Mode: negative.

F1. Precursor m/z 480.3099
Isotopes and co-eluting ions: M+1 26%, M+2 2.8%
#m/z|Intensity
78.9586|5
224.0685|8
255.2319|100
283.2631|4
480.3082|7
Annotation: Ion C23H47NO7P-, likely [M-H]- of C23H48NO7P; structure open. Class: Glycerophospholipids. It comes off at 231 s. Energy setting: 35.
Candidates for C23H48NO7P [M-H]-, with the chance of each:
CCCCCCCCCCCCCCCC(=O)OCC(O)COP(=O)(O)OCCN(C)C 30%
not listed 70%
Peak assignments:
78.9586: O3P-
224.0685: C7H15NO5P-
255.2319: C16H31O2-
283.2631: C18H35O2-
480.3082: C23H47NO7P- precursor

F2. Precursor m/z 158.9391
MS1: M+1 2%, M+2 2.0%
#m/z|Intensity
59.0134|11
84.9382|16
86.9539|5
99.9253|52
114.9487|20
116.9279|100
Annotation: Likely inorganic or metal-containing ion. It comes off at 267 s. Energy setting: 35.

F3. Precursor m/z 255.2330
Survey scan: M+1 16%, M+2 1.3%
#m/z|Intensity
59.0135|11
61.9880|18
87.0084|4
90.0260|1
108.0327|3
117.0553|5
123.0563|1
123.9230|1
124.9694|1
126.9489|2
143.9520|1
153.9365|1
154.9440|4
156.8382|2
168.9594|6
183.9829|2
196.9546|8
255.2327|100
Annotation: Best ion formula, uncertain: C16H31O2-. Possibly formed in the source. It comes off at 278 s. Energy setting: 35.

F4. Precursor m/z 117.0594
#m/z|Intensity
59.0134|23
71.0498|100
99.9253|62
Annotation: Formula: undetermined. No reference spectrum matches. The spectrum may be mixed. It comes off at 232 s. Energy setting: 35.

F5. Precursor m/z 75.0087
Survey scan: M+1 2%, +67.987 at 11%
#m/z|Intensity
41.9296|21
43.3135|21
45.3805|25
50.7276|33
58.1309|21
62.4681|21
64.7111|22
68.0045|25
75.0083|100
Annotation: Best ion formula, uncertain: C2H3O3-. This scan alone may not settle the call. Some main peaks are unassigned, so the spectrum may be mixed. It comes off at 230 s. Energy setting: 35.

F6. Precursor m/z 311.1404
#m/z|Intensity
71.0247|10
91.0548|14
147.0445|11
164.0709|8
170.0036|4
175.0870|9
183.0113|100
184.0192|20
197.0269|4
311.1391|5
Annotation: The ion is C18H19N2O3-. The spectrum may be mixed. It comes off at 258 s. Energy setting: 35.

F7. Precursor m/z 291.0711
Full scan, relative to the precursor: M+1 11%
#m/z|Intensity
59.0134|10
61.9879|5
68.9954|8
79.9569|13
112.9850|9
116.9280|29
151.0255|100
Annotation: Best ion formula, uncertain: C10H12N4NaO5-. Another ion of the same compound would help confirm this. It comes off at 240 s. Energy setting: 35.
Peak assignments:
59.0134: C2H3O2-
68.9954: CH2NaO2-
112.9850: C2H2NaO4-
151.0255: C5H3N4O2-

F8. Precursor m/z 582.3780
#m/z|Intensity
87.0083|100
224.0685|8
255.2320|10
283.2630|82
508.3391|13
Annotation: Ion C28H57NO9P-, likely [M+CH3COO]- of C26H54NO7P; structure open. Class: Glycerophospholipids. The spectrum may be mixed. It comes off at 291 s. Energy setting: 35.
Peak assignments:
87.0083: C3H3O3-
224.0685: C7H15NO5P-
255.2320: C16H31O2-
283.2630: C18H35O2-
508.3391: C25H51NO7P- (loss of C3H6O2)

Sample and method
Sample origin: Homo sapiens
Instrument: Thermo Orbitrap Fusion Lumos Tribrid
Time: day 28 after CAR T infusion
Material: bone marrow serum
Treatment: CD19 CAR T cell therapy
Method: HILIC negative
Clinical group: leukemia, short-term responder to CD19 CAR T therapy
Run details: sample source: Bone marrow serum
Study: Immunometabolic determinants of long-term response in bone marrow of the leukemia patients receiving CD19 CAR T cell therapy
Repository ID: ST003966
